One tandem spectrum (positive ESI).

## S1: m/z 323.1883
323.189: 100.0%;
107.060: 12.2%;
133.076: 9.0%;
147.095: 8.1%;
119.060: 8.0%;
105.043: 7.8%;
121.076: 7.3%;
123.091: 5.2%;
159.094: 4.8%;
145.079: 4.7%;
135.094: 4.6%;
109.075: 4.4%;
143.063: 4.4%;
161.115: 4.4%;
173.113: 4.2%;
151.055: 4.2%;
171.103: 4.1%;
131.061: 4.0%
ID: Small ions: 133.076 C8H9N2+, 131.061 C8H7N2+, 123.091 C7H11N2+, 121.076 C7H9N2+, 119.060 C7H7N2+. It comes off at 313 s.

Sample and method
Organism: Sarcophyton glaucum
MS platform: maXis
Study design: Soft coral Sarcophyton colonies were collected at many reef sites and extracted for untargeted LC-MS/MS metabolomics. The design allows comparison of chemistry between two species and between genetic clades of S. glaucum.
Extract: dichloromethane-methanol (1:1)
Material: soft coral tissue, dried
Genotype: clade F
Method: C18 reverse phase, ESI positive, maXis
Latitude and longitude as deposited: 7.70 N, 134.56 E
Study: Sarcophyton coral samples from Palau
Repository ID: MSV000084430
